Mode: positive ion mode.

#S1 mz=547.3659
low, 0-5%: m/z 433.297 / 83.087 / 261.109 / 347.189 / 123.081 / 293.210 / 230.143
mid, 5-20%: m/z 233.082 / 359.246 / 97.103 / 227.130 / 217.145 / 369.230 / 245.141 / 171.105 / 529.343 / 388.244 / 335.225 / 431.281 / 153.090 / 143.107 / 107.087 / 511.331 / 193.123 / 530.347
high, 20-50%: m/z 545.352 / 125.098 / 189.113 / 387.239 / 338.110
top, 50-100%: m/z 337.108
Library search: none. No confident formula. By mass alone: 107.087 C8H11+, 97.103 C7H13+. tR 338 s.

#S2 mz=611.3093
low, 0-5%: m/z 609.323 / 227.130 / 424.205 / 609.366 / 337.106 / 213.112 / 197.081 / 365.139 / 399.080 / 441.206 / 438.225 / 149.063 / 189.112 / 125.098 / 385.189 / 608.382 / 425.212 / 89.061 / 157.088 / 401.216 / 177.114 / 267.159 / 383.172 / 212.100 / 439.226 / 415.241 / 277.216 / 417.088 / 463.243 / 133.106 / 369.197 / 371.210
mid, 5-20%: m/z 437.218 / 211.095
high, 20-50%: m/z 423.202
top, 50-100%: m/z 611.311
Ion formula probably C29H48NaO12+. tR 339 s.
Fragment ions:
- 89.061 = C4H9O2+
- 125.098 = C8H13O+
- 157.088 = C8H13O3+
- 177.114 = C8H17O4+
- 189.112 = C9H17O4+
- 227.130 = C12H19O4+
- 365.139 = C13H26NaO10+
- 371.210 = C19H31O7+
- 425.212 = C20H34NaO8+
- 611.311 = C29H48NaO12+ (precursor)

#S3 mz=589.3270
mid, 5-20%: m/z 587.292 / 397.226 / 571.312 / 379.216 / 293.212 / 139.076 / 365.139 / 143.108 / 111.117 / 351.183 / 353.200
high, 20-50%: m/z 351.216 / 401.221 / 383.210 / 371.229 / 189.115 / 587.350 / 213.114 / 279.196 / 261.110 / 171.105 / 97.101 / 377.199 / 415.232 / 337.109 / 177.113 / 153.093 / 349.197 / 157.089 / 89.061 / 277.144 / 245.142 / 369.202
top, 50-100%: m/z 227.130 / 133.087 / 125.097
Ion formula probably C29H49O12+. tR 341 s.
Fragment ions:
- 89.061 = C4H9O2+
- 97.101 = C7H13+
- 111.117 = C8H15+
- 125.097 = C8H13O+
- 133.087 = C6H13O3+
- 139.076 = C8H11O2+
- 143.108 = C8H15O2+
- 153.093 = C9H13O2+
- 177.113 = C8H17O4+
- 213.114 = C11H17O4+
- 227.130 = C12H19O4+
- 245.142 = C12H21O5+
- 261.110 = C15H17O4+
- 277.144 = C16H21O4+
- 279.196 = C17H27O3+
- 293.212 = C18H29O3+
- 351.183 = C19H27O6+
- 351.216 = C20H31O5+
- 353.200 = C19H29O6+
- 371.229 = C16H35O9+
- 379.216 = C21H31O6+
- 383.210 = C20H31O7+
- 397.226 = C21H33O7+
- 401.221 = C20H33O8+
- 415.232 = C21H35O8+
- 571.312 = C29H47O11+ (H2O lost)

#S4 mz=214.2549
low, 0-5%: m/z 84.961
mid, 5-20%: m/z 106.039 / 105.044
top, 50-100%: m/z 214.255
Ion formula probably C14H32N+. tR 342 s.

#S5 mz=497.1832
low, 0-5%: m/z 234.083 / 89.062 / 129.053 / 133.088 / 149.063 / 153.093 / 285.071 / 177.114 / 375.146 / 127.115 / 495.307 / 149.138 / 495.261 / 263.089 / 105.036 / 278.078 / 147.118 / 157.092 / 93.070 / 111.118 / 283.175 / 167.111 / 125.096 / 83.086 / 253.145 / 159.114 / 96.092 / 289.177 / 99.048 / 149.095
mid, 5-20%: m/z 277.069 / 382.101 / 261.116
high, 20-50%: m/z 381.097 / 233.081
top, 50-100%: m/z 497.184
Likely formula C25H30O9 ([M+Na]+, ion C25H30NaO9+). Likely class: Benzene and substituted derivatives. This scan alone may not settle the call. tR 343 s.
Fragment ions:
- 83.086 = C6H11+
- 89.062 = C4H9O2+
- 93.070 = C7H9+
- 111.118 = C8H15+
- 125.096 = C8H13O+
- 129.053 = C4H10NaO3+
- 133.088 = C6H13O3+
- 147.118 = C11H15+
- 153.093 = C9H13O2+
- 177.114 = C8H17O4+
- 261.116 = C15H17O4+
- 285.071 = C14H14NaO5+
- 381.097 = C19H18NaO7+
- 497.184 = C25H30NaO9+ (precursor)

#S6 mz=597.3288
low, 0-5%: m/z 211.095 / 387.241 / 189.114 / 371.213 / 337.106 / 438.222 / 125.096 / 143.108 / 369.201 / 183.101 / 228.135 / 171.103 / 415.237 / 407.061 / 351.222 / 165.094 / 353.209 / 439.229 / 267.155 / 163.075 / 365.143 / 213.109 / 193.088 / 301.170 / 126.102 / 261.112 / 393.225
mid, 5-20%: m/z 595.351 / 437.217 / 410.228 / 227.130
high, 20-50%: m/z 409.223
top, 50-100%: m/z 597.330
Ion formula probably C29H50NaO11+. tR 344 s.
Fragment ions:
- 143.108 = C8H15O2+
- 171.103 = C9H15O3+
- 189.114 = C9H17O4+
- 193.088 = C11H13O3+
- 213.109 = C9H18NaO4+
- 227.130 = C12H19O4+
- 267.155 = C13H24NaO4+
- 351.222 = C20H31O5+
- 415.237 = C21H35O8+
- 437.217 = C21H34NaO8+
- 439.229 = C21H36NaO8+
- 597.330 = C29H50NaO11+ (precursor)

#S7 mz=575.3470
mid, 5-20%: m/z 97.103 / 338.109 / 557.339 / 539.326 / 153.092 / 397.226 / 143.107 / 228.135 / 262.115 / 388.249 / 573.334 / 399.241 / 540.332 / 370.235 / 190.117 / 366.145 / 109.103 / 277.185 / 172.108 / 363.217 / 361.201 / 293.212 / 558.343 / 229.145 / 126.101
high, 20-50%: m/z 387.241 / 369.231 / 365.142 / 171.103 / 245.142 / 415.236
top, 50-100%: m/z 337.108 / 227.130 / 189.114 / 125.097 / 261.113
Ion formula C29H51O11+; adduct and structure open. tR 346 s.
Fragment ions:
- 97.103 = C7H13+
- 109.103 = C8H13+
- 125.097 = C8H13O+
- 143.107 = C8H15O2+
- 153.092 = C9H13O2+
- 171.103 = C9H15O3+
- 189.114 = C9H17O4+
- 227.130 = C12H19O4+
- 229.145 = C12H21O4+
- 245.142 = C12H21O5+
- 261.113 = C15H17O4+
- 293.212 = C18H29O3+
- 365.142 = C15H25O10+
- 369.231 = C20H33O6+
- 387.241 = C20H35O7+
- 397.226 = C21H33O7+
- 399.241 = C21H35O7+
- 415.236 = C21H35O8+
- 539.326 = C29H47O9+ (2 H2O lost)
- 557.339 = C29H49O10+ (H2O lost)

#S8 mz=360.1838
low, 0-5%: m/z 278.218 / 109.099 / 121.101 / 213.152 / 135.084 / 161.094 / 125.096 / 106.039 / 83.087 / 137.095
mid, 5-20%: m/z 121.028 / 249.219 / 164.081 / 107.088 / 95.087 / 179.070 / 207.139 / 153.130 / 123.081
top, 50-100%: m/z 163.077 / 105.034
[M+NH4]+ of C20H22O5; best candidate, uncertain: Di(propylene glycol) dibenzoate, CC(COCC(C)OC(=O)c1ccccc1)OC(=O)c1ccccc1. tR 348 s.
Chance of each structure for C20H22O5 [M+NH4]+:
- Di(propylene glycol) dibenzoate, CC(COCC(C)OC(=O)c1ccccc1)OC(=O)c1ccccc1, p=59%
- 2-(2-benzoyloxypropoxy)propyl benzoate, CC(COC(=O)c1ccccc1)OCC(C)OC(=O)c1ccccc1, p=14%
- 2-(1-benzoyloxypropan-2-yloxy)propyl benzoate, CC(COC(=O)c1ccccc1)OC(C)COC(=O)c1ccccc1, p=6%
- 3-(3-benzoyloxypropoxy)propyl benzoate, O=C(OCCCOCCCOC(=O)c1ccccc1)c1ccccc1, p=4%
- not listed, p=17%
Fragment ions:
- 83.087 = C6H11+
- 95.087 = C7H11+
- 105.034 = C7H5O+
- 107.088 = C8H11+
- 121.028 = C7H5O2+
- 121.101 = C9H13+
- 123.081 = C8H11O+
- 125.096 = C8H13O+
- 163.077 = C10H11O2+
- 179.070 = C10H11O3+
- 207.139 = C13H19O2+

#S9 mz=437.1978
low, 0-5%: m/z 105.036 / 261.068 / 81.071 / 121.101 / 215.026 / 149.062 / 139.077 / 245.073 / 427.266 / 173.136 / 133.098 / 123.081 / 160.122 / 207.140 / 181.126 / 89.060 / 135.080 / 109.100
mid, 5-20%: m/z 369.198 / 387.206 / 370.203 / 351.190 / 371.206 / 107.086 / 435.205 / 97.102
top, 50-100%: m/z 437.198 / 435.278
Ion formula probably C24H30NaO6+. This scan alone may not settle the call. tR 349 s.

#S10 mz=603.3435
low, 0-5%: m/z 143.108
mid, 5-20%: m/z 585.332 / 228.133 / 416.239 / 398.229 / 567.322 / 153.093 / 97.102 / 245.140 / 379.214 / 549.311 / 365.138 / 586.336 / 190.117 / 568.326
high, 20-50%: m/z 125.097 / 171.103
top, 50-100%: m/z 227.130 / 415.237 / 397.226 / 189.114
Ion formula probably C30H51O12+. tR 350 s.
Fragment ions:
- 97.102 = C7H13+
- 125.097 = C8H13O+
- 143.108 = C8H15O2+
- 153.093 = C9H13O2+
- 171.103 = C9H15O3+
- 189.114 = C9H17O4+
- 227.130 = C12H19O4+
- 245.140 = C12H21O5+
- 379.214 = C21H31O6+
- 397.226 = C21H33O7+
- 415.237 = C21H35O8+
- 549.311 = C30H45O9+ (3 H2O lost)
- 567.322 = C30H47O10+ (2 H2O lost)
- 585.332 = C30H49O11+ (H2O lost)

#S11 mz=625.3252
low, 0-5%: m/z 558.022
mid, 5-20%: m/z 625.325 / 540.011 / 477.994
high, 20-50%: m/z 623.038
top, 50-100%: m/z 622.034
Ion formula probably C30H50NaO12+. This scan alone may not settle the call. Much of the strong signal is not assigned to this ion. tR 351 s.

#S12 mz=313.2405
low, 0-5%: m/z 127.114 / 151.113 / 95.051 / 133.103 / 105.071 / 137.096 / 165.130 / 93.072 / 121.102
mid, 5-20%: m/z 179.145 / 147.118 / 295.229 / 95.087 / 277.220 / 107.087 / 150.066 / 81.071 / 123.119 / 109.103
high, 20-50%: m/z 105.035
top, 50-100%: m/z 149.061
Ion formula C18H33O4+; adduct and structure open. This scan alone may not settle the call. tR 356 s.
Fragment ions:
- 81.071 = C6H9+
- 93.072 = C7H9+
- 95.051 = C6H7O+
- 95.087 = C7H11+
- 105.035 = C7H5O+
- 105.071 = C8H9+
- 107.087 = C8H11+
- 109.103 = C8H13+
- 121.102 = C9H13+
- 123.119 = C9H15+
- 133.103 = C10H13+
- 137.096 = C9H13O+
- 147.118 = C11H15+
- 149.061 = C9H9O2+
- 151.113 = C10H15O+
- 165.130 = C11H17O+
- 179.145 = C12H19O+
- 277.220 = C18H29O2+ (2 H2O lost)
- 295.229 = C18H31O3+ (H2O lost)

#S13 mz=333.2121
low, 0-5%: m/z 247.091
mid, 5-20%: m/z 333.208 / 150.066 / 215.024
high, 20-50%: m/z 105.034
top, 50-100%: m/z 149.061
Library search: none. Ranked ion formulas (unconfirmed): C17H33O4S+ (68% of fragment height). tR 356 s.

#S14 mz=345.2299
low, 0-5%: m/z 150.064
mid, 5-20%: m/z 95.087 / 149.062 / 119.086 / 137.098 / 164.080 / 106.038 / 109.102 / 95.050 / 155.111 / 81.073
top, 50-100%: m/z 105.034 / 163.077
Ion formula probably C18H33O6+. This ion alone may not settle the call. tR 360 s.
Fragment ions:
- 95.050 = C6H7O+
- 95.087 = C7H11+
- 105.034 = C7H5O+
- 109.102 = C8H13+
- 119.086 = C9H11+
- 137.098 = C9H13O+
- 149.062 = C9H9O2+
- 163.077 = C10H11O2+

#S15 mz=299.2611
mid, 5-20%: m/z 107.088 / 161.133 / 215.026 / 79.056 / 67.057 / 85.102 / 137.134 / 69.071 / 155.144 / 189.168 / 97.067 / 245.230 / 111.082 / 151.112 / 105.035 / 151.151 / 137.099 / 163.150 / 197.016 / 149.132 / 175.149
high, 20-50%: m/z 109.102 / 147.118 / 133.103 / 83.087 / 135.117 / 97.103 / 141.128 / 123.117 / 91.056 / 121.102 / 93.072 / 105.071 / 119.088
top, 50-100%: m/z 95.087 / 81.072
Tentatively the lipid FA 18:1;O (C18H34O3, [M+H]+). tR 365 s.
Fragment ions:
- 69.071 = C5H9+
- 79.056 = C6H7+
- 81.072 = C6H9+
- 83.087 = C6H11+
- 85.102 = C6H13+
- 91.056 = C7H7+
- 93.072 = C7H9+
- 95.087 = C7H11+
- 97.067 = C6H9O+
- 97.103 = C7H13+
- 105.071 = C8H9+
- 107.088 = C8H11+
- 109.102 = C8H13+
- 111.082 = C7H11O+
- 119.088 = C9H11+
- 121.102 = C9H13+
- 123.117 = C9H15+
- 133.103 = C10H13+
- 135.117 = C10H15+
- 137.134 = C10H17+
- 141.128 = C9H17O+
- 147.118 = C11H15+
- 149.132 = C11H17+
- 151.112 = C10H15O+
- 155.144 = C10H19O+
- 161.133 = C12H17+
- 163.150 = C12H19+
- 245.230 = C18H29+ (3 H2O lost)

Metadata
Organism or sample type: Homo sapiens
MS platform: maXis
Preparation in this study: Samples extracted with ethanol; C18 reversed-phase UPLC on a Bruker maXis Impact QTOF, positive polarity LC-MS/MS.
Sample: method: C18 RP-UPLC maXis Impact positive mode; material: oral cavity swab; clinical group: healthy late preterm infant
Keywords: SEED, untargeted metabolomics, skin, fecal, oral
